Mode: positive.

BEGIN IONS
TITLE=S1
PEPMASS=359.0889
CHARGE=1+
79.0548 3 C6H7+
81.0705 6 C6H9+
93.0704 3 C7H9+
95.0496 2 C6H7O+
95.0860 5 C7H11+
107.0861 3 C8H11+
109.0650 3 C7H9O+
123.0804 2 C8H11O+
135.0804 3 C9H11O+
147.0804 3 C10H11O+
157.1010 2 C12H13+
177.0911 3 C11H13O2+
185.0081 25 C7H5O6+
189.0903 2
195.0290 3 C9H7O5+
203.1073 3 C13H15O2+
224.0315 4 C10H8O6+•
237.0392 4 C11H9O6+
238.2169 3
256.2271 6
263.0544 2
305.1017 6 C16H17O6+ loss of CH3K
313.1442 3
323.1121 12
324.1521 4
341.0780 17
341.1375 3
359.0892 100 precursor
END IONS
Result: Tentative composition C17H20KO6+. Estimated probability 0.56. Retention time: 360 s.

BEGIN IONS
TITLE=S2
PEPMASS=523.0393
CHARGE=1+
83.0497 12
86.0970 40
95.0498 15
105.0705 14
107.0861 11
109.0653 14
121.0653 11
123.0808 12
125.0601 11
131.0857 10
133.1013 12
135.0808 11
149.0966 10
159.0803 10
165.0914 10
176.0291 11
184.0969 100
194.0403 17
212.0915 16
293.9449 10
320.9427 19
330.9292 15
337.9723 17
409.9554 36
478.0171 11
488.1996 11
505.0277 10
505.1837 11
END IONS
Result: Fragments with one fitting formula: 165.0914 C10H13O2+, 159.0803 C11H11O+, 149.0966 C10H13O+, 135.0808 C9H11O+, 133.1013 C10H13+, 131.0857 C10H11+, 125.0601 C7H9O2+, 123.0808 C8H11O+, 121.0653 C8H9O+, 109.0653 C7H9O+, 107.0861 C8H11+, 105.0705 C8H9+, 95.0498 C6H7O+, 86.0970 C5H12N+, 83.0497 C5H7O+. Possible markers: 86.0970 (leucine or isoleucine immonium). Retention time: 392 s.

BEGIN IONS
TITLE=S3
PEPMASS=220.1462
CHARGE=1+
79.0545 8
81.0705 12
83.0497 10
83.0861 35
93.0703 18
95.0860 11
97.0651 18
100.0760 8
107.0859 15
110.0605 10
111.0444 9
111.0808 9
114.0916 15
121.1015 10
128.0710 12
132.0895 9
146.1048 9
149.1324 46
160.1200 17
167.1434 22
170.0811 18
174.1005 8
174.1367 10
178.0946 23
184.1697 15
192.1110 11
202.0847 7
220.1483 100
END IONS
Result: Neutral losses: HCl to 184.1697. Fragments with one fitting formula: 167.1434 C11H19O+, 149.1324 C11H17+, 121.1015 C9H13+, 114.0916 C6H12NO+, 111.0808 C7H11O+, 110.0605 C6H8NO+, 107.0859 C8H11+, 100.0760 C5H10NO+, 97.0651 C6H9O+, 95.0860 C7H11+, 93.0703 C7H9+, 83.0861 C6H11+, 83.0497 C5H7O+, 81.0705 C6H9+, 79.0545 C6H7+. Retention time: 562 s.

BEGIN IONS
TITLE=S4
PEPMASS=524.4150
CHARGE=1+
75.0448 3
83.0859 3
85.0289 3
85.1017 4
87.0446 100 C4H7O2+
89.0603 15
97.0652 3
97.1015 2
99.0445 17 C5H7O2+
101.0600 2
111.0444 6 C6H7O2+
133.0860 7
143.0707 9 C7H11O3+
151.0967 9 C6H15O4+
157.0863 2
175.0968 2
177.1132 2
333.2997 3
524.4167 4 precursor
END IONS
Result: Tentative composition C27H58NO8+. Another ion of the same compound would help confirm this. Estimated probability 0.75. Retention time: 678 s.

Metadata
Source given for the study: environmental samples
MS platform: Q Exactive
Preparation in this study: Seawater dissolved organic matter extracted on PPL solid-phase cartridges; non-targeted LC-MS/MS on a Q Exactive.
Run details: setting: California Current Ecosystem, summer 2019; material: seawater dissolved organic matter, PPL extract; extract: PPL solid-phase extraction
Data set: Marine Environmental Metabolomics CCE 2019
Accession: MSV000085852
